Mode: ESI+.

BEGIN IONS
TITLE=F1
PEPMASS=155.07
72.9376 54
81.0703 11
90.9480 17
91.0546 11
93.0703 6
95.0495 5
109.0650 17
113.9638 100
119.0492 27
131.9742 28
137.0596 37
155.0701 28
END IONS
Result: Small ions: 109.0650 C7H9O+, 95.0495 C6H7O+, 93.0703 C7H9+, 91.0546 C7H7+, 81.0703 C6H9+. Formula: undetermined. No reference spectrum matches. RT = 2.3 min

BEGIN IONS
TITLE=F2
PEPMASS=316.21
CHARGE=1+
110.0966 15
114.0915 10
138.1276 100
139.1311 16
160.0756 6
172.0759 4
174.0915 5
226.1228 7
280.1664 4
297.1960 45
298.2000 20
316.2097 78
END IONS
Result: Likely formula C19H26N2O2 ([M+H]+, ion C19H27N2O2+). Class: Indoles and derivatives. What was isolated is the M+1 isotope of that ion. Confidence 0.87. RT = 2.5 min

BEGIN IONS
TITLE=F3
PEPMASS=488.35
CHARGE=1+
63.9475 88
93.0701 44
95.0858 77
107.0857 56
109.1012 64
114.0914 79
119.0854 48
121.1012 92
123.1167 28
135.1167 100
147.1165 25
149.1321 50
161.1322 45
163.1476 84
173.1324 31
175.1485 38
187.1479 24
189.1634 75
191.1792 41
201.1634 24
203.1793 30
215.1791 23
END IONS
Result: Small ions: 173.1324 C13H17+, 161.1322 C12H17+, 149.1321 C11H17+, 147.1165 C11H15+, 135.1167 C10H15+, 123.1167 C9H15+, 119.0854 C9H11+, 114.0914 C6H12NO+, 109.1012 C8H13+, 107.0857 C8H11+, 95.0858 C7H11+, 93.0701 C7H9+. Formula: undetermined. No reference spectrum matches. RT = 2.7 min

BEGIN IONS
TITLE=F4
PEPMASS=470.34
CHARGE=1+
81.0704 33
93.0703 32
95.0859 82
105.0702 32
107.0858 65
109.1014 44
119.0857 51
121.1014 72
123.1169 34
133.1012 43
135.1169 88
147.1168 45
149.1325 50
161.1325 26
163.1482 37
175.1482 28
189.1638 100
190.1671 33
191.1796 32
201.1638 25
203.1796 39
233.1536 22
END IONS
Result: Small ions: 163.1482 C12H19+, 161.1325 C12H17+, 149.1325 C11H17+, 147.1168 C11H15+, 135.1169 C10H15+, 133.1012 C10H13+, 123.1169 C9H15+, 119.0857 C9H11+, 109.1014 C8H13+, 107.0858 C8H11+, 105.0702 C8H9+, 95.0859 C7H11+, 93.0703 C7H9+, 81.0704 C6H9+. Formula: undetermined. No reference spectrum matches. RT = 2.7 min

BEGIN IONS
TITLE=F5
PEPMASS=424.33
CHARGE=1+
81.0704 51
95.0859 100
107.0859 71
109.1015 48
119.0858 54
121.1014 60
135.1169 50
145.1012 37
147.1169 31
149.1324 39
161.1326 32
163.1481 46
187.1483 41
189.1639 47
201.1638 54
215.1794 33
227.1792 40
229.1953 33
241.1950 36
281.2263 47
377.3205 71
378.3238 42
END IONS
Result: Ion formula probably C29H43O2+. What was isolated is the M+1 isotope of that ion. Confidence 0.83. RT = 2.7 min

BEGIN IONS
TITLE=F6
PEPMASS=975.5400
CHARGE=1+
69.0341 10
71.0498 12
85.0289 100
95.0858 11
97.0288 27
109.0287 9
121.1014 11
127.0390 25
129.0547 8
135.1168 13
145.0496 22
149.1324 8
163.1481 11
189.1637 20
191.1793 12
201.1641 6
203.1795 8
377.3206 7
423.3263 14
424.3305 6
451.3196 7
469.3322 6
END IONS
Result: Small ions: 163.1481 C12H19+, 149.1324 C11H17+, 145.0496 C6H9O4+, 135.1168 C10H15+, 129.0547 C6H9O3+, 127.0390 C6H7O3+, 109.0287 C6H5O2+, 97.0288 C5H5O2+, 95.0858 C7H11+, 85.0289 C4H5O2+, 71.0498 C4H7O+, 69.0341 C4H5O+. Formula: undetermined. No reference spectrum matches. RT = 2.7 min

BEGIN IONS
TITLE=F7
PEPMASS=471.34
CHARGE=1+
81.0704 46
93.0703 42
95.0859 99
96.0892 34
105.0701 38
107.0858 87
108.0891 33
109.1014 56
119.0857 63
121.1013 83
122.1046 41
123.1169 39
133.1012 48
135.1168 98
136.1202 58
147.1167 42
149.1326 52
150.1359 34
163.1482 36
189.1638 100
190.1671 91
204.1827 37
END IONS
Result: Small ions: 163.1482 C12H19+, 149.1326 C11H17+, 147.1167 C11H15+, 135.1168 C10H15+, 133.1012 C10H13+, 123.1169 C9H15+, 119.0857 C9H11+, 109.1014 C8H13+, 107.0858 C8H11+, 105.0701 C8H9+, 95.0859 C7H11+, 93.0703 C7H9+, 81.0704 C6H9+. Formula: undetermined. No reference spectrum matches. RT = 2.7 min

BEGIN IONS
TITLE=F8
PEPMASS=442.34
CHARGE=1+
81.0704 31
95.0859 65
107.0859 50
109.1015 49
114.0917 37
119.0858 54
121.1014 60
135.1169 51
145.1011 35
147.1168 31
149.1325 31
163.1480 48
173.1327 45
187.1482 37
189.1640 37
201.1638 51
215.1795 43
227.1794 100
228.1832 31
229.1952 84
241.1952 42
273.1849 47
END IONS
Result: The ion is C29H45O3+. What was isolated is the M+1 isotope of that ion. Confidence 0.98. RT = 2.7 min

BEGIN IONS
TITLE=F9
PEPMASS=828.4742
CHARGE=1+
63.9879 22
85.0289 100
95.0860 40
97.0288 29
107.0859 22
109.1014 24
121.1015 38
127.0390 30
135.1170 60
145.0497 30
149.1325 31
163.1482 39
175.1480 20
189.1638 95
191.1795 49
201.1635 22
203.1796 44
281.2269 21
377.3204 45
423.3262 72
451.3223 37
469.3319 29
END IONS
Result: Small ions: 163.1482 C12H19+, 149.1325 C11H17+, 145.0497 C6H9O4+, 135.1170 C10H15+, 127.0390 C6H7O3+, 109.1014 C8H13+, 107.0859 C8H11+, 97.0288 C5H5O2+, 95.0860 C7H11+, 85.0289 C4H5O2+. Formula: undetermined. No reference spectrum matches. RT = 2.7 min

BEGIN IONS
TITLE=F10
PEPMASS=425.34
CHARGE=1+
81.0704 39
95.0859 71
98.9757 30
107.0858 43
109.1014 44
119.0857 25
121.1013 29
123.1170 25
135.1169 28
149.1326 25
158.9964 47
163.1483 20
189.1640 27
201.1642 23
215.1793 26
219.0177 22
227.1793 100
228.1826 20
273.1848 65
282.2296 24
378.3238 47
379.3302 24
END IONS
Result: Small ions: 163.1483 C12H19+, 149.1326 C11H17+, 135.1169 C10H15+, 123.1170 C9H15+, 119.0857 C9H11+, 109.1014 C8H13+, 107.0858 C8H11+, 95.0859 C7H11+, 81.0704 C6H9+. Formula: undetermined. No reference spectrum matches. RT = 2.8 min

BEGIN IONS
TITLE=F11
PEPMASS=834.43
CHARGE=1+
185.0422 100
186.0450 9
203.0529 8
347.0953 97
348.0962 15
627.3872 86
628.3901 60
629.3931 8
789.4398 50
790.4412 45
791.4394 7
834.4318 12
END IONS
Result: Likely CC1CCC2(C(=O)OC3OC(CO)C(O)C(O)C3O)CCC3(C(=O)O)C(=CCC4C5(C)CCC(OC6OC(CO)C(O)C(O)C6O)C(C)(C)C5CCC43C)C2C1C or a close isomer (C42H66O15, [M+Na]+). What was isolated is the M+1 isotope of that ion. Confidence 0.76. RT = 2.8 min

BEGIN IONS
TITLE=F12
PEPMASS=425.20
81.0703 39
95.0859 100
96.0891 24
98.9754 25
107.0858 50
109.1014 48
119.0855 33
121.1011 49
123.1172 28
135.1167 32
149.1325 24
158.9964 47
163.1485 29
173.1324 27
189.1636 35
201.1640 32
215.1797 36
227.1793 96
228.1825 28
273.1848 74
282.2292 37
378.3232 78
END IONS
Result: Small ions: 173.1324 C13H17+, 163.1485 C12H19+, 149.1325 C11H17+, 135.1167 C10H15+, 123.1172 C9H15+, 119.0855 C9H11+, 109.1014 C8H13+, 107.0858 C8H11+, 95.0859 C7H11+, 81.0703 C6H9+. Formula: undetermined. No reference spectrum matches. RT = 2.8 min

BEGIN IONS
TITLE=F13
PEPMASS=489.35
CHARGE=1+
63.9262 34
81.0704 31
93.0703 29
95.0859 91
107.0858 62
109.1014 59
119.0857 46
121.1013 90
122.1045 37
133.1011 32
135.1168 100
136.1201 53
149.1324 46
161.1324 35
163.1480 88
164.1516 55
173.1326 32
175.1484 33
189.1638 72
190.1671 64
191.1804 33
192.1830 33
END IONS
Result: Small ions: 173.1326 C13H17+, 163.1480 C12H19+, 161.1324 C12H17+, 149.1324 C11H17+, 135.1168 C10H15+, 133.1011 C10H13+, 119.0857 C9H11+, 109.1014 C8H13+, 107.0858 C8H11+, 95.0859 C7H11+, 93.0703 C7H9+, 81.0704 C6H9+. Formula: undetermined. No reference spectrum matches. RT = 2.8 min

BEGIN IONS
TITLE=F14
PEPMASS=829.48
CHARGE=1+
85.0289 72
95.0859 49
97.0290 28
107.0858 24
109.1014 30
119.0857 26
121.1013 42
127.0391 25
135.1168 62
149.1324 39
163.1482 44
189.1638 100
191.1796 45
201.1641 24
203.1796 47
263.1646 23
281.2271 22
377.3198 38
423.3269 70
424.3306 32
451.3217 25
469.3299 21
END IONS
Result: Ion formula probably C42H70NO15+. What was isolated is the M+1 isotope of that ion. Confidence 0.69. RT = 2.8 min

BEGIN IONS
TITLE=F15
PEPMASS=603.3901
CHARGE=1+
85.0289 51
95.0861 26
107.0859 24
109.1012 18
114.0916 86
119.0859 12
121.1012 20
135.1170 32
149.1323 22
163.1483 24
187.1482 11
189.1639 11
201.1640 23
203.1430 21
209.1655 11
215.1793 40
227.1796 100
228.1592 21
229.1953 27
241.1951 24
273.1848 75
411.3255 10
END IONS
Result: Small ions: 163.1483 C12H19+, 149.1323 C11H17+, 135.1170 C10H15+, 119.0859 C9H11+, 114.0916 C6H12NO+, 109.1012 C8H13+, 107.0859 C8H11+, 95.0861 C7H11+, 85.0289 C4H5O2+. Formula: undetermined. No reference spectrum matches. RT = 2.8 min

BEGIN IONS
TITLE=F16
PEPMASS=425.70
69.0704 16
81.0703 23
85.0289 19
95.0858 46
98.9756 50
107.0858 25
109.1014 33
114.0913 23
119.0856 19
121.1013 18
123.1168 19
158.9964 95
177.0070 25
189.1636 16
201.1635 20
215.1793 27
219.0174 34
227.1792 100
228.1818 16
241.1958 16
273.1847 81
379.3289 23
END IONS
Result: Small ions: 123.1168 C9H15+, 119.0856 C9H11+, 114.0913 C6H12NO+, 109.1014 C8H13+, 107.0858 C8H11+, 95.0858 C7H11+, 85.0289 C4H5O2+, 81.0703 C6H9+, 69.0704 C5H9+. Formula: undetermined. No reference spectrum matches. RT = 2.8 min

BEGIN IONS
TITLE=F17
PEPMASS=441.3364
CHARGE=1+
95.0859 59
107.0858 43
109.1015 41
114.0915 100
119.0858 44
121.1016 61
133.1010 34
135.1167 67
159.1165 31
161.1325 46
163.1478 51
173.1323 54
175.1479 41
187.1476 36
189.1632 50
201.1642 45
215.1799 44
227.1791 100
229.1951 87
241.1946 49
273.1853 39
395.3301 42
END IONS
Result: Small ions: 173.1323 C13H17+, 163.1478 C12H19+, 161.1325 C12H17+, 159.1165 C12H15+, 135.1167 C10H15+, 133.1010 C10H13+, 119.0858 C9H11+, 114.0915 C6H12NO+, 109.1015 C8H13+, 107.0858 C8H11+, 95.0859 C7H11+. Formula: undetermined. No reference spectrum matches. RT = 2.8 min

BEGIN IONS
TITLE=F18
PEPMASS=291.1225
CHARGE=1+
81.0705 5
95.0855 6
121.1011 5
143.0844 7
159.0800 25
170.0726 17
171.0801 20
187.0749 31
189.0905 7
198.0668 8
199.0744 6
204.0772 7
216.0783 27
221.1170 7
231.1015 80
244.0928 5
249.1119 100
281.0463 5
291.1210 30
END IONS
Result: Small ions: 95.0855 C7H11+. Formula: undetermined. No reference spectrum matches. RT = 2.8 min

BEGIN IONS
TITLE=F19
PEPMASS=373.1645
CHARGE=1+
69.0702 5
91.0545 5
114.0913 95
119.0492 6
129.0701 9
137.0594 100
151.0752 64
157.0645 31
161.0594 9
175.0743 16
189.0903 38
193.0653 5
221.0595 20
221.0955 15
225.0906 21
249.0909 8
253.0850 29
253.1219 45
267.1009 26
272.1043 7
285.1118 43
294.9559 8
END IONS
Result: Small ions: 157.0645 C11H9O+, 129.0701 C10H9+, 114.0913 C6H12NO+, 69.0702 C5H9+. Formula: undetermined. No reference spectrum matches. RT = 2.9 min

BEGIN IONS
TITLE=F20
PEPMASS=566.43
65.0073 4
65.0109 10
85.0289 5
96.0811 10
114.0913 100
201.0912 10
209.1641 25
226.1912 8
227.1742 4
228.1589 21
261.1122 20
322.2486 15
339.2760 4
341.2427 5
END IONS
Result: Small ions: 114.0913 C6H12NO+, 96.0811 C6H10N+. Formula: undetermined. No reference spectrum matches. RT = 2.9 min

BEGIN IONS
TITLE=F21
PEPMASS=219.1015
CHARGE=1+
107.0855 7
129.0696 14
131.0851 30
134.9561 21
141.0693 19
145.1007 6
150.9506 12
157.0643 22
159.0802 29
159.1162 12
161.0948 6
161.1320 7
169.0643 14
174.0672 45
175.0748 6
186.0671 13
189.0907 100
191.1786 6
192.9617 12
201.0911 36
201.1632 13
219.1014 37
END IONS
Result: Small ions: 159.0802 C11H11O+, 129.0696 C10H9+, 107.0855 C8H11+. Formula: undetermined. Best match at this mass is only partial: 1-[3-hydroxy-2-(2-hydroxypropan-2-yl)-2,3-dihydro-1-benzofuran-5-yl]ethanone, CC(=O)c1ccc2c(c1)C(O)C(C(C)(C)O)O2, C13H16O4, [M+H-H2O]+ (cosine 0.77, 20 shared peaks). RT = 2.9 min

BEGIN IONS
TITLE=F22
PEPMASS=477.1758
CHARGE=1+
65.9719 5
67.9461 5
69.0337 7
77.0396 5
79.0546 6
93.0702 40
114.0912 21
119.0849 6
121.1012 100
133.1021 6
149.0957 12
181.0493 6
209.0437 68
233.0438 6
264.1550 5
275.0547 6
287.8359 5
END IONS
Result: Small ions: 114.0912 C6H12NO+, 93.0702 C7H9+, 79.0546 C6H7+, 69.0337 C4H5O+. Formula: undetermined. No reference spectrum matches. RT = 3.0 min

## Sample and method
Species: Euphorbiaceae
Acquired on: Q-Exactive Plus
Preparation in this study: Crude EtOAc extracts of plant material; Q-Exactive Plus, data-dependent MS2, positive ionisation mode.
Material: plant crude extract
Method: Q-Exactive Plus, ddMS2, positive mode
Extract: ethyl acetate
Setting: New Caledonia
Title: New Caledonian Euphorbiaceae part1
Keywords: euphorbiaceae, new-caledonia
MassIVE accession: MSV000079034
